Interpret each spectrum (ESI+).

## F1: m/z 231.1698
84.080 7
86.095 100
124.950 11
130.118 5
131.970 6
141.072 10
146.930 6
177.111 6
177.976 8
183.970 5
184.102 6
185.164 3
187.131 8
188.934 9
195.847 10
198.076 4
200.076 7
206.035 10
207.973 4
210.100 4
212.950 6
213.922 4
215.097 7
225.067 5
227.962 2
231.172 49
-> Ion formula C11H23N2O3+; adduct and structure open. This scan alone may not settle the call. Some main peaks are unassigned, so the spectrum may be mixed. Elutes at 1.1 min.

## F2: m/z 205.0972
115.040 6
115.053 5 C9H7+ loss of C2H6N2O2
116.065 8
118.064 23 C8H8N+ loss of C3H5NO2
130.067 12
132.030 5
132.077 11
136.075 5 C8H10NO+ loss of C3H3NO
138.057 7
142.063 5
143.074 10
144.074 7
145.066 8
146.060 46
159.095 23
160.098 12
162.088 4
164.075 6
170.061 31
171.069 7
181.950 6
188.069 100 C11H10NO2+ loss of NH3
189.075 4
195.029 7
200.997 5
205.096 32 C11H13N2O2+ precursor
-> C11H13N2O2+; most likely C11H12N2O2 as [M+H]+. No structure assigned. Likely class: Carboxylic acids and derivatives. Elutes at 1.3 min.
Candidates for C11H12N2O2 [M+H]+, with the chance of each: Tryptophan, NC(Cc1c[nH]c2ccccc12)C(=O)O (0.36); 2-(1H-indol-3-ylmethylamino)acetic acid, O=C(O)CNCc1c[nH]c2ccccc12 (0.13); not listed (0.51)

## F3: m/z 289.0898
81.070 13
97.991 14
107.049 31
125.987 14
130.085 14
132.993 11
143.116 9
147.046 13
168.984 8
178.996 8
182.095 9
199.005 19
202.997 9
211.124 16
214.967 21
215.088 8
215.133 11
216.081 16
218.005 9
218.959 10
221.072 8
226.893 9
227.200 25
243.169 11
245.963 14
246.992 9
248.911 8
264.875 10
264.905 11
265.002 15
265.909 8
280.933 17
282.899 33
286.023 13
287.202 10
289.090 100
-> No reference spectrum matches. No confident formula. Losses from the precursor: C2H2O3 to 215.088. Fragments with one fitting formula: 130.085 C6H12NO2+, 107.049 C7H7O+, 81.070 C6H9+. Elutes at 1.3 min.

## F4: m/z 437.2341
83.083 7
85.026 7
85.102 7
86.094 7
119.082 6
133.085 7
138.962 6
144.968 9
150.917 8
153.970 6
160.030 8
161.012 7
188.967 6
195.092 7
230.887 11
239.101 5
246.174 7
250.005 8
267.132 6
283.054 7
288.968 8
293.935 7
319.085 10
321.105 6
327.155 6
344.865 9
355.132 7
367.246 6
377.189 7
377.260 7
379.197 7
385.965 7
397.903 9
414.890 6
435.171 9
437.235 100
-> Ion formula probably C18H38NaO10+. Another ion of the same compound would help confirm this. Elutes at 1.3 min.

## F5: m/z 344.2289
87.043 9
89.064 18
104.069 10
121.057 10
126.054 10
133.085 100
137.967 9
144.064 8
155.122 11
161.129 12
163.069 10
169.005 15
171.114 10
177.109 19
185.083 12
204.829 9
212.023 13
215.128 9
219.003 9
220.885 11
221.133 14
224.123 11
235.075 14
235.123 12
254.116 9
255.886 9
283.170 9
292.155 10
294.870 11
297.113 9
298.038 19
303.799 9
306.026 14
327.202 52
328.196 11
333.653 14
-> Ion formula probably C14H34NO8+. This scan alone may not settle the call. Some main peaks are unassigned, so the spectrum may be mixed. Elutes at 1.6 min.

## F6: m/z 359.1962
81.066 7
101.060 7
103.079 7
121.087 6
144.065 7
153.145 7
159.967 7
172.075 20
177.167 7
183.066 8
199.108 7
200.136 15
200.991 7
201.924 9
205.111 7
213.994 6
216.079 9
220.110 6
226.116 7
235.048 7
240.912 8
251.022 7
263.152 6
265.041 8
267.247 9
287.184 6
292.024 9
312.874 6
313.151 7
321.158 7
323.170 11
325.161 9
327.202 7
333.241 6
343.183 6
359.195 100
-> Ion formula probably C20H27N2O4+. Elutes at 1.6 min.

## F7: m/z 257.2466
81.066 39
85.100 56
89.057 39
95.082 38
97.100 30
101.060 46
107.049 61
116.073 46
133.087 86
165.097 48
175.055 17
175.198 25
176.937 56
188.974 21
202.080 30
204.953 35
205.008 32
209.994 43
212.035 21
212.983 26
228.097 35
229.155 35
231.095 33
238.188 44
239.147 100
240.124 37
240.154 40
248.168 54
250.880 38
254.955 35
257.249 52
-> Ion formula probably C16H33O2+. This scan alone may not settle the call. Some main peaks are unassigned, so the spectrum may be mixed. Elutes at 1.7 min.

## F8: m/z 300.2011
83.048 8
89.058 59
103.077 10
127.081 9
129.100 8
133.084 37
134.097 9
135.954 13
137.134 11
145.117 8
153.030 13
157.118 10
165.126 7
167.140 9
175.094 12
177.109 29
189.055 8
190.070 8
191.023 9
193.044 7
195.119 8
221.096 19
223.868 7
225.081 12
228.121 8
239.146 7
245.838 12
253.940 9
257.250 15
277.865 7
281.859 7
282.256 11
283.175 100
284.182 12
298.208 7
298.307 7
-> Ion formula probably C12H30NO7+. The call may need more than this one scan. Elutes at 1.8 min.

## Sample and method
Organism: Homo sapiens
Instrument: maXis
Preparation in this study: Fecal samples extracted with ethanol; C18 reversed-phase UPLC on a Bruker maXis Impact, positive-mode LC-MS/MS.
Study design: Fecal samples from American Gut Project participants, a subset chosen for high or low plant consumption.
Material: feces
Method: C18 RP-UPLC, Bruker maXis Impact, positive mode
Extract: ethanol
Data set: AGP high/low plant consumption subset
